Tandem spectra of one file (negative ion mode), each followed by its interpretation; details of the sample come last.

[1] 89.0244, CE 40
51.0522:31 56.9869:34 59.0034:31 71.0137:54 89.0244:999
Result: Likely formula C3H6O3 ([M-H]-, ion C3H5O3-). Elutes at 2.2 min.

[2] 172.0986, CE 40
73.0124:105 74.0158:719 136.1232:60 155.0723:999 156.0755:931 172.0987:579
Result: Precursor loses NH3 to 155.0723. Elutes at 2.4 min.

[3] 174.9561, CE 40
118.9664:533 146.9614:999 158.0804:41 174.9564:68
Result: Likely inorganic or metal-containing ion. (p = 0.65). Elutes at 2.4 min.

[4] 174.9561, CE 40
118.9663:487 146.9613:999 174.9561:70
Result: Probably not a sample metabolite as such: calcium adduct ion, CaC3H3O6-. (p = 0.89). Elutes at 2.7 min.

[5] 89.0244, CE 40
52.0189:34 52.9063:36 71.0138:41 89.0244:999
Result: Likely formula C3H6O3 ([M-H]-, ion C3H5O3-). Elutes at 2.3 min.

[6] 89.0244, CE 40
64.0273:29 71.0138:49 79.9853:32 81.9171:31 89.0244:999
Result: Likely formula C3H6O3 ([M-H]-, ion C3H5O3-). Elutes at 2.6 min.

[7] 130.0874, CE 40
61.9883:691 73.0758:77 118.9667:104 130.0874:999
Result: Ion formula C6H12NO2-; adduct and structure open. Elutes at 2.4 min.

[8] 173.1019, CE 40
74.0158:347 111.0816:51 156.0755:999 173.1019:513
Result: Precursor loses NH3 to 156.0755. Elutes at 2.3 min.

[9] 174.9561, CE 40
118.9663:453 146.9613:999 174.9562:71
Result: Likely inorganic or metal-containing ion. A better scan would help confirm this. (p = 0.76). Elutes at 2.2 min.

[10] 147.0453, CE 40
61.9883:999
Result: Tentative composition C9H7O2-. A better scan would help confirm this. Some main peaks are unassigned, so the spectrum may be mixed. The spectrum may be mixed. Elutes at 2.3 min.

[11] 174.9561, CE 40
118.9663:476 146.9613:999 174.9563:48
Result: Likely inorganic or metal-containing ion. (p = 0.65). Elutes at 2.3 min.

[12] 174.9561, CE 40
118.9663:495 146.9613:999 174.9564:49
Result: Likely inorganic or metal-containing ion. A better scan would help confirm this. (p = 0.76). Elutes at 2.5 min.

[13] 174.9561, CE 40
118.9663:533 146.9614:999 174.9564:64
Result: Probably not a sample metabolite as such: calcium adduct ion, CaC3H3O6-. A better scan would help confirm this. (p = 0.87). Elutes at 2.4 min.

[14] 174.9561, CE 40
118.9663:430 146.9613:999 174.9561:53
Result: Likely inorganic or metal-containing ion. A better scan would help confirm this. (p = 0.76). Elutes at 2.6 min.

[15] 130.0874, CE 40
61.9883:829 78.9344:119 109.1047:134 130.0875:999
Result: Ion formula C6H12NO2-; adduct and structure open. Some main peaks are unassigned, so the spectrum may be mixed. Elutes at 2.7 min.

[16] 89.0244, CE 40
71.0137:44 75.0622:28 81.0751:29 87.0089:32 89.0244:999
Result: Likely formula C3H6O3 ([M-H]-, ion C3H5O3-). Elutes at 2.4 min.

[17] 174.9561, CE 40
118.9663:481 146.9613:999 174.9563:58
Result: Likely inorganic or metal-containing ion. (p = 0.65). Elutes at 2.5 min.

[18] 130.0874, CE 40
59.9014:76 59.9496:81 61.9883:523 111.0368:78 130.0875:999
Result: Ion formula C6H12NO2-; adduct and structure open. Elutes at 2.5 min.

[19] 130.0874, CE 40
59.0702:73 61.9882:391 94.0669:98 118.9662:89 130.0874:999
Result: Ion formula C6H12NO2-; adduct and structure open. Elutes at 2.7 min.

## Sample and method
Species: Mus musculus
Acquired on: Thermo Q Exactive HF hybrid Orbitrap
Material: brown adipose tissue
Method: negative mode, BEH C18
Genotype: wild type
Time: 2 days
Treatment: room temperature control 23 C
Dataset: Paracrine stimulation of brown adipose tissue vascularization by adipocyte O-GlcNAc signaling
